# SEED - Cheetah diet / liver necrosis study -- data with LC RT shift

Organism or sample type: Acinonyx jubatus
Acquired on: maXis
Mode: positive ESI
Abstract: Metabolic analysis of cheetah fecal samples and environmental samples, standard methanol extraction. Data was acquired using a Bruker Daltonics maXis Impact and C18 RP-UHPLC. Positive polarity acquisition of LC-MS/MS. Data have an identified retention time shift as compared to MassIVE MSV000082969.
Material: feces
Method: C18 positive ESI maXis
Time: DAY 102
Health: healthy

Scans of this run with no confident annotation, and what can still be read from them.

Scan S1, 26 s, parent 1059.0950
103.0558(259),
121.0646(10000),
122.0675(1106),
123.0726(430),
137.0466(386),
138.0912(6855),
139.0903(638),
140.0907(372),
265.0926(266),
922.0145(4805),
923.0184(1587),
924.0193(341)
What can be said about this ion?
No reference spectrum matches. No confident formula. By mass alone: 138.0912 C8H12NO+, 121.0646 C8H9O+.

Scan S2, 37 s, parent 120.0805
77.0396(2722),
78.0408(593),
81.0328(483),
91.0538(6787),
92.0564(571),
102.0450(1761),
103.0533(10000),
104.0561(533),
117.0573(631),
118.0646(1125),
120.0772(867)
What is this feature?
The ion is C8H10N+. This scan alone may not settle the call.
Peaks:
- 91.0538: C7H7+ (CH3N lost)
- 103.0533: C8H7+ (NH3 lost)

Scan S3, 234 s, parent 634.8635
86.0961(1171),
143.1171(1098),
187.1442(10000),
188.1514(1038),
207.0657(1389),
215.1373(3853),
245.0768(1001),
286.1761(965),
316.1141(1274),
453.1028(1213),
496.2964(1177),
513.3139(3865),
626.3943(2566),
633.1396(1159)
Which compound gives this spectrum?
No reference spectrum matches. No confident formula. By mass alone: 86.0961 C5H12N+.

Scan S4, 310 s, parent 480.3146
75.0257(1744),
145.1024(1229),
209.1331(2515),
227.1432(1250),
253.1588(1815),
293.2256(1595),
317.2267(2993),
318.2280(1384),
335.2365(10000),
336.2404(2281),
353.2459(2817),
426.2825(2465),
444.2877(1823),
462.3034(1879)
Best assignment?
[M+H]+ of C27H45NO4S, probably CSCCNC(=O)CCC(C)C1CCC2C3C(=O)CC4CC(O)CCC4(C)C3CC(O)C12C.
Peaks:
- 75.0257: C3H7S+
- 209.1331: C16H17+
- 227.1432: C16H19O+
- 253.1588: C18H21O+
- 317.2267: C24H29+ (C3H17NO4S lost)
- 335.2365: C24H31O+ (C3H15NO3S lost)
- 353.2459: C24H33O2+ (C3H13NO2S lost)
- 426.2825: C27H40NOS+ (3 H2O lost)
- 462.3034: C27H44NO3S+ (H2O lost)
Possible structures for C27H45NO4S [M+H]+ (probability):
- CSCCNC(=O)CCC(C)C1CCC2C3C(=O)CC4CC(O)CCC4(C)C3CC(O)C12C 0.71
- other 0.29
